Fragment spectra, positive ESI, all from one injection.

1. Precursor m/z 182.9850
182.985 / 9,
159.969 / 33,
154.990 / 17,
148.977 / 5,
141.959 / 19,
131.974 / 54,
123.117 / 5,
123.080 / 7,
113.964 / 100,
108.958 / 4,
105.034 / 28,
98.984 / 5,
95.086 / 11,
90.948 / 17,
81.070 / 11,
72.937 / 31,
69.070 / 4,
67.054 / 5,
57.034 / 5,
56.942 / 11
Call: Likely iron adduct ion: FeC5H7N2O2+. A better scan would help confirm this. RT 254 s.

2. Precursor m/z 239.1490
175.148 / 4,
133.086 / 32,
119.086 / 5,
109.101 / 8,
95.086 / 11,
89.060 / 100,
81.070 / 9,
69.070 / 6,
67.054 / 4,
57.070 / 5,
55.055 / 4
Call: [M+H]+ of C10H22O6, probably pentaethylene glycol, OCCOCCOCCOCCOCCO. RT 254 s.
Structure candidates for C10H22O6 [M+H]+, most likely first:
  pentaethylene glycol, OCCOCCOCCOCCOCCO (0.84)
  not listed (0.16)
Assigned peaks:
  55.055 C4H7+
  57.070 C4H9+
  67.054 C5H7+
  69.070 C5H9+
  81.070 C6H9+
  89.060 C4H9O2+ (piece *CCOCCO)
  95.086 C7H11+
  109.101 C8H13+
  119.086 C9H11+
  133.086 C6H13O3+ (piece *CCOCCOCCO)

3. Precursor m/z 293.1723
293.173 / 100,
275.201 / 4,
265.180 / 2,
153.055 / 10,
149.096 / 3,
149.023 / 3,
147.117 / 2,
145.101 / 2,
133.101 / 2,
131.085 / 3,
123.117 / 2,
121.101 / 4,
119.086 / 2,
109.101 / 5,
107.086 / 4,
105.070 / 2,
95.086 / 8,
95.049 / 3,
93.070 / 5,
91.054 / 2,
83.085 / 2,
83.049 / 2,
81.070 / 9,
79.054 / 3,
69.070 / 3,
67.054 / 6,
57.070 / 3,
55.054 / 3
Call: C15H26NaO4+; most likely C15H26O4 as [M+Na]+. No structure assigned. This ion alone may not settle the call. RT 254 s.
Assigned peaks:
  55.054 C4H7+
  57.070 C4H9+
  67.054 C5H7+
  69.070 C5H9+
  79.054 C6H7+
  81.070 C6H9+
  83.049 C5H7O+
  83.085 C6H11+
  91.054 C7H7+
  93.070 C7H9+
  95.049 C6H7O+
  95.086 C7H11+
  105.070 C8H9+
  107.086 C8H11+
  109.101 C8H13+
  119.086 C9H11+
  123.117 C9H15+
  131.085 C10H11+
  133.101 C10H13+
  145.101 C11H13+
  147.117 C11H15+
  149.096 C10H13O+
  153.055 C8H9O3+
  293.173 C15H26NaO4+ precursor

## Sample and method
Source given for the study: community of bacterial strains
MS platform: Q Exactive Plus
Method: Q Exactive Plus, C18, positive mode
Material: bacterial culture ethyl acetate extract
Setting: sponge inner cup
Extract: ethyl acetate
Medium: marine broth
Title: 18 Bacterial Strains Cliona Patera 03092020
Tags: bacteria, marine, cliona patera
